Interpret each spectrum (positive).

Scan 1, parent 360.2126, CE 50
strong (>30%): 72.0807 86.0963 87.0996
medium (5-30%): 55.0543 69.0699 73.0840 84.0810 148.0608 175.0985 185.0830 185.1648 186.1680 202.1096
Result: [M+H]+ of C16H29N3O6; a weak lead is Ile-Val-Glu, CCC(C)C(N)C(=O)NC(C(=O)NC(CCC(=O)O)C(=O)O)C(C)C or something close to it. Likely class: Polypeptides. Estimated probability 0.52. RT 7.9 min.
Peak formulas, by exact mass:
  185.1648: C10H21N2O+ (C6H9NO5 lost)
  148.0608: C5H10NO4+
  86.0963: C5H12N+
  84.0810: C5H10N+
  72.0807: C4H10N+
  69.0699: C5H9+
  55.0543: C4H7+
Structure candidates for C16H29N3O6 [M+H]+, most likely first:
  Ile-Val-Glu, CCC(C)C(N)C(=O)NC(C(=O)NC(CCC(=O)O)C(=O)O)C(C)C (0.28)
  Leu-Val-Glu, CC(C)CC(N)C(=O)NC(C(=O)NC(CCC(=O)O)C(=O)O)C(C)C (0.06)
  Val-Ile-Glu, CCC(C)C(NC(=O)C(N)C(C)C)C(=O)NC(CCC(=O)O)C(=O)O (0.04)
  not listed (0.62)

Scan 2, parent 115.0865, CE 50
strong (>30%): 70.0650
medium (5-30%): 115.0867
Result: C5H11N2O+; most likely C5H10N2O as [M+H]+. No structure assigned. Likely class: Carboxylic acids and derivatives. Estimated probability 0.75. RT 7.9 min.
Peak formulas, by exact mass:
  115.0867: C5H11N2O+ (precursor)
  70.0650: C4H8N+ (CH3NO lost)
Structure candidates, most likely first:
  Ornithine, NCCCC(N)C(=O)O as [M+H-H2O]+ (0.16)
  prolinamide, NC(=O)C1CCCN1 as [M+H]+ (0.04)
  not listed (0.80)

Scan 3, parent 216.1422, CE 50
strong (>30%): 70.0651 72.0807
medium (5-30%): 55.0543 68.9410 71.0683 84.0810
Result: Ion formula probably C11H22NOS+. Estimated probability 0.74. RT 7.9 min.
Peak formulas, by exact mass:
  84.0810: C5H10N+ (C6H12OS lost)
  72.0807: C4H10N+ (C7H12OS lost)
  70.0651: C4H8N+ (C7H14OS lost)
  55.0543: C4H7+ (C7H15NOS lost)

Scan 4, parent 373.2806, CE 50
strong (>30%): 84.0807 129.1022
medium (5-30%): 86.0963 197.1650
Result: [M+H]+ of C18H36N4O4; a weak lead is Leu-Lys-Leu, CC(C)CC(N)C(=O)NC(CCCCN)C(=O)NC(CC(C)C)C(=O)O or something close to it. Likely class: Polypeptides. Estimated probability 0.53. RT 7.9 min.
Peak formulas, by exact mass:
  197.1650: C11H21N2O+ (C7H16N2O3 lost)
  129.1022: C6H13N2O+
  86.0963: C5H12N+
  84.0807: C5H10N+

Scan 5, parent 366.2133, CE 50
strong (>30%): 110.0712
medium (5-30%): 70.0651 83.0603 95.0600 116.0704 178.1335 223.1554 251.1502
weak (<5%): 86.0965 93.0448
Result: [M+H]+ of C17H27N5O4; a weak lead is CCC(C)C(N)C(=O)NC(Cc1cnc[nH]1)C(=O)N1CCCC1C(=O)O or something close to it. Estimated probability 0.52. RT 7.9 min.
Peak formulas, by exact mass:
  251.1502: C12H19N4O2+ (C5H9NO2 lost)
  223.1554: C11H19N4O+ (C6H9NO3 lost)
  178.1335: C10H16N3+ (C7H12N2O4 lost)
  116.0704: C5H10NO2+
  110.0712: C5H8N3+
  95.0600: C5H7N2+
  93.0448: C5H5N2+
  86.0965: C5H12N+
  83.0603: C4H7N2+
  70.0651: C4H8N+
Structure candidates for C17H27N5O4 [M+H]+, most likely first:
  CCC(C)C(N)C(=O)NC(Cc1cnc[nH]1)C(=O)N1CCCC1C(=O)O (0.10)
  CCC(C)C(NC(=O)C(N)Cc1cnc[nH]1)C(=O)N1CCCC1C(=O)O (0.07)
  not listed (0.83)

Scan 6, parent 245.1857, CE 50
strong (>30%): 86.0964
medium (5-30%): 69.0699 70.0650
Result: [M+H]+ of C12H24N2O3; a weak lead is H-Leu-Ile-OH, CCC(C)C(NC(=O)C(N)CC(C)C)C(=O)O or something close to it. Likely class: Carboxylic acids and derivatives. Estimated probability 0.58. RT 7.9 min.
Peak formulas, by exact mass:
  86.0964: C5H12N+ (C7H13NO3 lost)
  70.0650: C4H8N+ (C8H17NO3 lost)
  69.0699: C5H9+ (C7H16N2O3 lost)

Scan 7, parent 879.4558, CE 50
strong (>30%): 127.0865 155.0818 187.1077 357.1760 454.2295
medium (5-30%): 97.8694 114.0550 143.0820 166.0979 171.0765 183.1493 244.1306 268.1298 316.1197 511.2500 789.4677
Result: Ion formula probably C39H63N10O13+. Estimated probability 0.68. RT 7.9 min.
Peak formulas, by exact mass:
  244.1306: C11H14N7+
  187.1077: C8H15N2O3+
  183.1493: C10H19N2O+
  171.0765: C7H11N2O3+
  166.0979: C8H12N3O+
  155.0818: C7H11N2O2+
  143.0820: C6H11N2O2+
  127.0865: C6H11N2O+
  114.0550: C5H8NO2+

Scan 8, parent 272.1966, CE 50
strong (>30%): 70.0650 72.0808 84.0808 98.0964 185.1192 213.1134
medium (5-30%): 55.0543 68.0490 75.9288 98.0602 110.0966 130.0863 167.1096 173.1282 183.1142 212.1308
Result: C13H26N3O3+; most likely C13H25N3O3 as [M+H]+. No structure assigned. Likely class: Carboxylic acids and derivatives. A better scan would help confirm this. Estimated probability 0.82. RT 7.9 min.
Peak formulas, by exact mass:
  185.1192: C13H15N+•
  173.1282: C8H17N2O2+ (C5H9NO lost)
  130.0863: C6H12NO2+ (C7H14N2O lost)
  110.0966: C7H12N+ (C6H14N2O3 lost)
  98.0964: C6H12N+ (C7H14N2O3 lost)
  98.0602: C5H8NO+ (C8H18N2O2 lost)
  84.0808: C5H10N+ (C8H16N2O3 lost)
  72.0808: C4H10N+
  70.0650: C4H8N+
  68.0490: C4H6N+
  55.0543: C4H7+

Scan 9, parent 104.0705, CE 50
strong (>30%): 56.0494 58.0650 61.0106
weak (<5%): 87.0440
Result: C4H10NO2+; most likely C4H9NO2 as [M+H]+. No structure assigned. Estimated probability 0.85. RT 7.9 min.
Peak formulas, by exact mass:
  87.0440: C4H7O2+ (NH3 lost)
  58.0650: C3H8N+ (CH2O2 lost)
  56.0494: C3H6N+ (CH4O2 lost)
Structure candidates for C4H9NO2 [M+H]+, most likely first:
  (3-aminooxetan-3-yl)methanol, NC1(CO)COC1 (0.11)
  not listed (0.89)

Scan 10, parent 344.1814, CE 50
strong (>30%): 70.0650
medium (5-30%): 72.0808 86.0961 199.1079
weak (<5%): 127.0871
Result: [M+H]+ of C15H25N3O6; a weak lead is Pro-Glu-Val, CC(C)C(NC(=O)C(CCC(=O)O)NC(=O)C1CCCN1)C(=O)O or something close to it. Estimated probability 0.57. RT 7.9 min.
Peak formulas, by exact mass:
  199.1079: C9H15N2O3+ (C6H11NO3 lost)
  127.0871: C6H11N2O+
  86.0961: C5H12N+
  72.0808: C4H10N+
  70.0650: C4H8N+
Structure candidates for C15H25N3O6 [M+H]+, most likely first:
  Pro-Glu-Val, CC(C)C(NC(=O)C(CCC(=O)O)NC(=O)C1CCCN1)C(=O)O (0.57)
  not listed (0.43)

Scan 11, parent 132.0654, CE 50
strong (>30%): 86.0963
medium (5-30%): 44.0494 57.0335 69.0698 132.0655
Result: Composition C5H10NO3+; not identified further. Some main peaks are unassigned, so the spectrum may be mixed. The spectrum may be mixed. RT 7.9 min.

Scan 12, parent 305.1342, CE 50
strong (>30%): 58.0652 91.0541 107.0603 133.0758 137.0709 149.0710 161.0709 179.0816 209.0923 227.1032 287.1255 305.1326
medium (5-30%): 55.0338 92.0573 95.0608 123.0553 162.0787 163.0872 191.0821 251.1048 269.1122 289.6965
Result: [M+H]+ of C12H20N2O7; a weak lead is Deoxyfructosazine, OCC(O)C(O)Cc1cnc(C(O)C(O)C(O)CO)cn1 or something close to it. Likely class: Diazines. Estimated probability 0.66. RT 7.9 min.
Peak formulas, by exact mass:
  305.1326: C12H21N2O7+ (precursor)
  269.1122: C12H17N2O5+ (2 H2O lost)
  227.1032: C10H15N2O4+ (C2H6O3 lost)
  209.0923: C10H13N2O3+ (C2H8O4 lost)
  191.0821: C10H11N2O2+ (C2H10O5 lost)
  179.0816: C9H11N2O2+ (C3H10O5 lost)
  163.0872: C9H11N2O+ (C3H10O6 lost)
  162.0787: C9H10N2O+•
  161.0709: C9H9N2O+ (C3H12O6 lost)
  149.0710: C8H9N2O+ (C4H12O6 lost)
  137.0709: C7H9N2O+ (C5H12O6 lost)
  133.0758: C8H9N2+ (C4H12O7 lost)
  123.0553: C6H7N2O+ (C6H14O6 lost)
  107.0603: C6H7N2+ (C6H14O7 lost)
  95.0608: C5H7N2+
  91.0541: C7H7+
  58.0652: C3H8N+
Structure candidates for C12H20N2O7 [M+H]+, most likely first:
  Deoxyfructosazine, OCC(O)C(O)Cc1cnc(C(O)C(O)C(O)CO)cn1 (0.23)
  OCC(O)C(O)Cc1cncc(C(O)C(O)C(O)CO)n1 (0.16)
  OCC(O)CC(O)c1cnc(C(O)C(O)C(O)CO)cn1 (0.07)
  not listed (0.54)

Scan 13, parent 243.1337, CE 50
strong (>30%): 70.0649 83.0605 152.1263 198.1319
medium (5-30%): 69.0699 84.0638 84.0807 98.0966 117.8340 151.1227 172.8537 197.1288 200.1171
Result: Ion formula probably C11H19N2O4+. Likely class: Carboxylic acids and derivatives. A better scan would help confirm this. Estimated probability 0.83. RT 7.9 min.
Peak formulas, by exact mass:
  197.1288: C10H17N2O2+ (CH2O2 lost)
  151.1227: C9H15N2+ (C2H4O4 lost)
  98.0966: C6H12N+ (C5H7NO4 lost)
  84.0807: C5H10N+ (C6H9NO4 lost)
  83.0605: C4H7N2+ (C7H12O4 lost)
  70.0649: C4H8N+ (C7H11NO4 lost)
  69.0699: C5H9+ (C6H10N2O4 lost)

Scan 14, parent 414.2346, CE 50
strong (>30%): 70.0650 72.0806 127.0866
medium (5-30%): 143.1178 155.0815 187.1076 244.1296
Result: [M+H]+ of C18H31N5O6; a weak lead is CC(N)C(=O)NC(C(=O)NCC(=O)N1CCCC1C(=O)NC(C)C(=O)O)C(C)C or something close to it. Likely class: Polypeptides. Estimated probability 0.51. RT 7.9 min.
Peak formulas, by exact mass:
  244.1296: C10H18N3O4+ (C8H14N2O2 lost)
  187.1076: C8H15N2O3+
  155.0815: C7H11N2O2+
  143.1178: C7H15N2O+
  127.0866: C6H11N2O+
  72.0806: C4H10N+
  70.0650: C4H8N+
Structure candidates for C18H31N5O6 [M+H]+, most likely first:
  CC(N)C(=O)NC(C(=O)NCC(=O)N1CCCC1C(=O)NC(C)C(=O)O)C(C)C (0.39)
  CC(NC(=O)C1CCCN1C(=O)CNC(=O)C(C)NC(=O)C(N)C(C)C)C(=O)O (in silico) (0.03)
  not listed (0.58)

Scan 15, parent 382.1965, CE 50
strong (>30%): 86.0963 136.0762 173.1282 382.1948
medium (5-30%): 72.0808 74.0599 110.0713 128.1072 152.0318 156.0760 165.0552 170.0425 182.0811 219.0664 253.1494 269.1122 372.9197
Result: [M+H]+ of C18H27N3O6; a weak lead is Ile-Ser-Tyr, CCC(C)C(N)C(=O)NC(CO)C(=O)NC(Cc1ccc(O)cc1)C(=O)O or something close to it. Likely class: Polypeptides. Estimated probability 0.51. RT 7.9 min.
Peak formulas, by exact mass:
  382.1948: C18H28N3O6+ (precursor)
  269.1122: C12H17N2O5+ (C6H11NO lost)
  182.0811: C9H12NO3+
  173.1282: C8H17N2O2+
  165.0552: C9H9O3+
  156.0760: C6H10N3O2+
  136.0762: C8H10NO+
  128.1072: C7H14NO+
  110.0713: C5H8N3+
  86.0963: C5H12N+
  74.0599: C3H8NO+
  72.0808: C4H10N+
Structure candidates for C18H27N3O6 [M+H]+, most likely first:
  Leu-Ser-Tyr, CC(C)CC(N)C(=O)NC(CO)C(=O)NC(Cc1ccc(O)cc1)C(=O)O (0.24)
  Ile-Ser-Tyr, CCC(C)C(N)C(=O)NC(CO)C(=O)NC(Cc1ccc(O)cc1)C(=O)O (0.15)
  not listed (0.61)

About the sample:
Source: Escherichia coli
Mass spectrometer: Thermo Orbitrap Exploris 240
Run details: strain: clinical isolate; time: 4 h; dose: 4x MIC; material: culture supernatant
Project: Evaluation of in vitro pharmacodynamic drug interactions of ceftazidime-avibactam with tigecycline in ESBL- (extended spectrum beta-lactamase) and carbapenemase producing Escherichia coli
